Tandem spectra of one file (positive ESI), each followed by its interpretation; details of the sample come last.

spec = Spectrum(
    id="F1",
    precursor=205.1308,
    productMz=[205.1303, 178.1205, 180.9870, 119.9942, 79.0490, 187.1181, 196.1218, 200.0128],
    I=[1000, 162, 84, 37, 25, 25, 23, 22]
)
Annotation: Ion formula probably C10H18N2NaO+. This scan alone may not settle the call. Retention time: 2.5 min.

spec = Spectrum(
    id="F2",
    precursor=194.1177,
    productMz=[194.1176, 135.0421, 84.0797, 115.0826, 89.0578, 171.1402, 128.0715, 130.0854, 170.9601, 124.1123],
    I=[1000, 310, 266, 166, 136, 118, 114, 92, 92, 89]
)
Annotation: Ion C11H16NO2+, likely [M+H]+ of C11H15NO2; structure open. Retention time: 2.5 min.

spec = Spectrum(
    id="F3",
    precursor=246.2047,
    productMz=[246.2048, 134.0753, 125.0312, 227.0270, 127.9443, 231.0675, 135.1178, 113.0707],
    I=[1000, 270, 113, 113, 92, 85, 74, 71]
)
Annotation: Ion formula probably C13H28NO3+. This scan alone may not settle the call. Retention time: 2.6 min.

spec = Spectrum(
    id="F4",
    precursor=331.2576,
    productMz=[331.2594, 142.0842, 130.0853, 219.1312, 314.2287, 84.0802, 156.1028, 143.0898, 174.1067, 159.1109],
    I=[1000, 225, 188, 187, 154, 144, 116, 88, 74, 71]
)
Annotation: Ion formula probably C17H35N2O4+. This scan alone may not settle the call. Retention time: 2.5 min.

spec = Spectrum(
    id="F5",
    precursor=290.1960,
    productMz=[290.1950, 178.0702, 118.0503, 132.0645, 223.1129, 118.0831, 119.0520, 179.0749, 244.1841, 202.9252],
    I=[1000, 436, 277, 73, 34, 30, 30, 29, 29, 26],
    label=["precursor", "C6H12NO5+ (C8H16 lost)", "C4H8NO3+ (C10H20O2 lost)", "C5H10NO3+ (C9H18O2 lost)", "", "", "", "", "", ""]
)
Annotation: Ion formula probably C14H28NO5+. This scan alone may not settle the call. Retention time: 2.7 min.

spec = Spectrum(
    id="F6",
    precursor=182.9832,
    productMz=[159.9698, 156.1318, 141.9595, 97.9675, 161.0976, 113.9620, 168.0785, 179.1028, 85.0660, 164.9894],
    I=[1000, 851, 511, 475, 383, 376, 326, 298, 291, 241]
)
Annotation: Reads as inorganic or metal-containing ion. This scan alone may not settle the call. Retention time: 2.5 min.

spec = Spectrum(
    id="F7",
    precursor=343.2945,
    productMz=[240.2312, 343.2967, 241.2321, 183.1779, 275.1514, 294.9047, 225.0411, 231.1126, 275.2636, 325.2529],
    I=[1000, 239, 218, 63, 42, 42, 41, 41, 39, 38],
    label=["C15H30NO+ (C4H9NO2 lost)", "precursor", "", "", "", "", "", "", "", ""]
)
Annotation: Composition C19H39N2O3+; not identified further. This scan alone may not settle the call. Retention time: 3.1 min.

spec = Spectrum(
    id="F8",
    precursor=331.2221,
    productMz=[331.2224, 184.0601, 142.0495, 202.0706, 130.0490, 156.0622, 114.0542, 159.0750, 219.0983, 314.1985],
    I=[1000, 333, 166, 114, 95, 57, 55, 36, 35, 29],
    label=["precursor", "", "C6H8NO3+ (C10H23NO2 lost)", "C8H12NO5+ (C8H19N lost)", "C5H8NO3+", "", "C5H8NO2+", "", "C8H15N2O5+ (C8H16 lost)", "C16H28NO5+ (NH3 lost)"]
)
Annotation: Ion C16H31N2O5+, likely [M+H]+ of C16H30N2O5; structure open. Likely class: Carboxylic acids and derivatives. Retention time: 2.6 min.
Chance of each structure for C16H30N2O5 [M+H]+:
  CCCCC(CC)COC(=O)CCNC(CCC(N)=O)C(=O)O (in silico) 0.10
  CCCCCCCCOC(=O)CCNC(CCC(N)=O)C(=O)O (in silico) 0.03
  something else 0.87

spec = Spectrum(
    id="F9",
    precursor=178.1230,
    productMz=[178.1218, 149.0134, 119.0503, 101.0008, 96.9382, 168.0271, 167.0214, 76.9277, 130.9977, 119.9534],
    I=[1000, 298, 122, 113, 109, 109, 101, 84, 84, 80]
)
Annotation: Ion formula probably C11H16NO+. This scan alone may not settle the call. Retention time: 2.3 min.

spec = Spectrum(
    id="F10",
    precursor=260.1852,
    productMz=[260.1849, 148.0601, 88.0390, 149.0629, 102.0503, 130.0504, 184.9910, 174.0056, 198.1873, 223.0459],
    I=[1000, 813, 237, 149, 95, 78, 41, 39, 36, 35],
    label=["precursor", "C5H10NO4+ (C8H16 lost)", "C3H6NO2+ (C10H20O2 lost)", "", "", "C5H8NO3+ (C8H18O lost)", "", "", "", ""]
)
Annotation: Ion formula probably C13H26NO4+. This scan alone may not settle the call. Retention time: 2.7 min.

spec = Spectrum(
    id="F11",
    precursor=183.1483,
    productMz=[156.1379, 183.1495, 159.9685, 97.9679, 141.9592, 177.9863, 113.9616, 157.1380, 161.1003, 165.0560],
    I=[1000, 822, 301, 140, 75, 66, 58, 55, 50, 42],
    label=["C9H18NO+ (HCN lost)", "precursor", "", "", "", "", "", "", "", ""]
)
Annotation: Ion C10H19N2O+, likely [M+H]+ of C10H18N2O; structure open. Retention time: 2.5 min.

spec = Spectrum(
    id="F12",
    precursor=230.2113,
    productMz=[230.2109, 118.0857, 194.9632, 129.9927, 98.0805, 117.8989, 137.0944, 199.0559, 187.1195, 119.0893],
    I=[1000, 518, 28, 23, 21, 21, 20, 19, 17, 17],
    label=["precursor", "C5H12NO2+ (C8H16 lost)", "", "", "", "", "", "", "", ""]
)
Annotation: Ion C13H28NO2+, likely [M+H]+ of C13H27NO2; structure open. Retention time: 2.7 min.

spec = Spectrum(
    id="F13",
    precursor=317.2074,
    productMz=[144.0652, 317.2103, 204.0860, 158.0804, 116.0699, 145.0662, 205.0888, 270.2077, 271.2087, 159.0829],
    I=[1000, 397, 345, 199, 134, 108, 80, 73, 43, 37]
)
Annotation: Ranked ion formulas (unconfirmed): C15H29N2O5+ (score 0.49, explains 65%). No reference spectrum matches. Retention time: 2.6 min.

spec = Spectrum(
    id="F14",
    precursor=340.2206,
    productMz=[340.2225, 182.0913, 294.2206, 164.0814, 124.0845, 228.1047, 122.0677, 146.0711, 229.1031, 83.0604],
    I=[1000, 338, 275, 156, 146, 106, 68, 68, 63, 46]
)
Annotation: Composition C17H30N3O4+; not identified further. This scan alone may not settle the call. Retention time: 2.4 min.

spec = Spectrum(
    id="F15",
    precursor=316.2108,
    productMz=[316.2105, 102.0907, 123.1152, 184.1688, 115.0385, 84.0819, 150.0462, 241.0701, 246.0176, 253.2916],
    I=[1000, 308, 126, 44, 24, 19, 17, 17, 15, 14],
    label=["precursor", "C5H12NO+", "", "C11H22NO+ (C5H8O4 lost)", "C5H7O3+", "C5H10N+", "", "", "", ""]
)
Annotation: Ion formula probably C16H30NO5+. Retention time: 2.0 min.
Chance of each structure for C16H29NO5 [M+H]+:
  COC(=O)CCC(=O)OCCN1C(C)(C)CC(O)CC1(C)C 0.38
  something else 0.62

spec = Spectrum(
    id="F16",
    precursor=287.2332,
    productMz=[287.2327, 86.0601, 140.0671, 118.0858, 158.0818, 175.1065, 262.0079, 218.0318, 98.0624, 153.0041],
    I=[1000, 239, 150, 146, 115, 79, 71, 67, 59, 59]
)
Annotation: No formula scored well. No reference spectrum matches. Retention time: 2.6 min.

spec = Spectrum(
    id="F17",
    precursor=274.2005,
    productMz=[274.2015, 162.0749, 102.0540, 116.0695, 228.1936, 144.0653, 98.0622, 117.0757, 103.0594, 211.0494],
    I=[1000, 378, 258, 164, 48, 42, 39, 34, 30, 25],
    label=["precursor", "C6H12NO4+ (C8H16 lost)", "C4H8NO2+ (C10H20O2 lost)", "C5H10NO2+ (C9H18O2 lost)", "", "C6H10NO3+ (C8H18O lost)", "", "", "", ""]
)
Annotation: Ion formula probably C14H28NO4+. This scan alone may not settle the call. Retention time: 2.7 min.
Chance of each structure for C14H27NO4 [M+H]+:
  CC(C)(C)OC(=O)CCNCCC(=O)OC(C)(C)C 0.12
  3-[2-carboxyethyl(2-ethylhexyl)amino]propanoic acid, CCCCC(CC)CN(CCC(=O)O)CCC(=O)O 0.03
  something else 0.85

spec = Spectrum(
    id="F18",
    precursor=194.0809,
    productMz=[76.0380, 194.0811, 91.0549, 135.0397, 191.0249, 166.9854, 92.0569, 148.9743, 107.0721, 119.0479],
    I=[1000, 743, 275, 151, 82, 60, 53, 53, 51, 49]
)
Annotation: Ranked ion formulas (unconfirmed): C10H12NO3+ (score 0.91, explains 50%). The first would be C10H11NO3 as [M+H]+. Under C10H12NO3+: assigned ions: 119.0479 C8H7O+, 91.0549 C7H7+, 76.0380 C2H6NO2+. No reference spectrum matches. Retention time: 2.1 min.

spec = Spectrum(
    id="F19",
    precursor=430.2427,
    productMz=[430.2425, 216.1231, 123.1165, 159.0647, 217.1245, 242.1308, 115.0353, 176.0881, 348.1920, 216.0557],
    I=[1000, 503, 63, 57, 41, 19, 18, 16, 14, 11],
    label=["precursor", "C10H18NO4+", "C9H15+", "C7H11O4+", "", "", "", "", "", ""]
)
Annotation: [M+H]+ of C21H35NO8, probably COC(=O)CCC(=O)OCCN1C(C)(C)CC(OC(=O)CCC(=O)OC)CC1(C)C. Retention time: 2.3 min.
Chance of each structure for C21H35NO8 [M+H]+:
  COC(=O)CCC(=O)OCCN1C(C)(C)CC(OC(=O)CCC(=O)OC)CC1(C)C 0.75
  something else 0.25

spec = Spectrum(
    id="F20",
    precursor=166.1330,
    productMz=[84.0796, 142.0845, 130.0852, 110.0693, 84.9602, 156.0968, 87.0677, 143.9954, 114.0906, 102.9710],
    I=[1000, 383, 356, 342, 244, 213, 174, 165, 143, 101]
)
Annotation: Ion formula probably C9H16N3+. Much of the strong signal is not assigned to this ion. Retention time: 2.5 min.

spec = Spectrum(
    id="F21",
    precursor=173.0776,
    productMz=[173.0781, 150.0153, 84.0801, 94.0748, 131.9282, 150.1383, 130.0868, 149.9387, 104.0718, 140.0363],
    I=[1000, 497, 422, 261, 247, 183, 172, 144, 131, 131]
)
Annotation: No formula scored well. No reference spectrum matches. Retention time: 2.4 min.

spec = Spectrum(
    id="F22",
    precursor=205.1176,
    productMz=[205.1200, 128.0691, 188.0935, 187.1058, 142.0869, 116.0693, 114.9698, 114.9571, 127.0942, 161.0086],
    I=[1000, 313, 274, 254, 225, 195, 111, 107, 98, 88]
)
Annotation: Ion formula probably C8H17N2O4+. This scan alone may not settle the call. Retention time: 2.4 min.

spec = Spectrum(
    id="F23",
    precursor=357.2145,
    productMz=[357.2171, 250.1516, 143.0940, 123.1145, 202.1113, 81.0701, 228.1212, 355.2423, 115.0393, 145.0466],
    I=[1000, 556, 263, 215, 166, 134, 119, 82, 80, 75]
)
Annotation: No formula scored well. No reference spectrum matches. Retention time: 2.2 min.

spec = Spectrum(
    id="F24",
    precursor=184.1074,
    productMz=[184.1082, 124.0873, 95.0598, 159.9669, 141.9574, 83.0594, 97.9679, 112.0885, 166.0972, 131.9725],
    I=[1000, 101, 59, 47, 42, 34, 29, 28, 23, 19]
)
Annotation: Ion formula probably C8H14N3O2+. This scan alone may not settle the call. Retention time: 2.4 min.

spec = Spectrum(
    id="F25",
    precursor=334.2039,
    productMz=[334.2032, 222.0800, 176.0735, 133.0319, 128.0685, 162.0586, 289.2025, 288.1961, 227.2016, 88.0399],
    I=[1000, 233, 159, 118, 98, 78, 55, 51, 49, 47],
    label=["precursor", "C8H16NO4S+ (C8H16 lost)", "C7H14NO2S+ (C9H18O2 lost)", "C5H9O2S+", "", "C6H12NO2S+ (C10H20O2 lost)", "", "", "C14H27O2+ (C2H5NO2S lost)", "C3H6NO2+"]
)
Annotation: Ion C16H32NO4S+, likely [M+H]+ of C16H31NO4S; structure open. This scan alone may not settle the call. Retention time: 2.9 min.

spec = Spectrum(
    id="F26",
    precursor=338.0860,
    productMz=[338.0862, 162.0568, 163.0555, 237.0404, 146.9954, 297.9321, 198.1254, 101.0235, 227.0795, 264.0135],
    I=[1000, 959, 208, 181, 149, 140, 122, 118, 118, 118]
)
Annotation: Ion formula probably C15H16NO8+. This scan alone may not settle the call. Retention time: 2.0 min.

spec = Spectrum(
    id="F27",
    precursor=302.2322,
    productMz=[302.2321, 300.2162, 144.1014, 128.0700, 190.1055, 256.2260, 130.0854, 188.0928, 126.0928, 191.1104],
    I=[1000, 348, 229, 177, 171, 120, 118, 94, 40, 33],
    label=["precursor", "", "C7H14NO2+ (C9H18O2 lost)", "C6H10NO2+ (C10H22O2 lost)", "", "C15H30NO2+ (CH2O2 lost)", "C6H12NO2+ (C10H20O2 lost)", "C8H14NO4+ (C8H18 lost)", "", ""]
)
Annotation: Composition C16H32NO4+; not identified further. Retention time: 2.8 min.

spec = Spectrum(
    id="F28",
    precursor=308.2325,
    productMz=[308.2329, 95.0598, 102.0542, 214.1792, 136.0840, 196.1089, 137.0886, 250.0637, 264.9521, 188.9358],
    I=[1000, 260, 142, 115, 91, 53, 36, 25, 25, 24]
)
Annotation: Ranked ion formulas (unconfirmed): C17H30N3O2+ (score 0.14, explains 44%). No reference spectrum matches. Retention time: 2.5 min.

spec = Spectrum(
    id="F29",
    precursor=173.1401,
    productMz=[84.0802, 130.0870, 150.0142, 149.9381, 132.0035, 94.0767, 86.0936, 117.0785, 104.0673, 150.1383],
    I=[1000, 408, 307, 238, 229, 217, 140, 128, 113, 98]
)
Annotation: Mass differences fit C4H8 to 117.0785. No formula scored well. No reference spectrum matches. Retention time: 2.5 min.

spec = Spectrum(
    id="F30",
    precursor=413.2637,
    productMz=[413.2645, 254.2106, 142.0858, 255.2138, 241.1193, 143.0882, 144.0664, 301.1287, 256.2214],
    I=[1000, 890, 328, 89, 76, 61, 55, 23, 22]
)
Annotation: Ion formula probably C24H38NaO4+. This ion alone may not settle the call. Much of the strong signal is not assigned to this ion. Retention time: 2.7 min.

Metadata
Species: Mus musculus
Mass spectrometer: Bruker impact HD (Q-TOF)
Study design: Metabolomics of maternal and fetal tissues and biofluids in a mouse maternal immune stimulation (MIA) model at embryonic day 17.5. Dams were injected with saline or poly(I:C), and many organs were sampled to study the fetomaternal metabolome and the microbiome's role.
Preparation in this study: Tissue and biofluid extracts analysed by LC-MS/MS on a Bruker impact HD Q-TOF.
Time: embryonic day 17.5
Title: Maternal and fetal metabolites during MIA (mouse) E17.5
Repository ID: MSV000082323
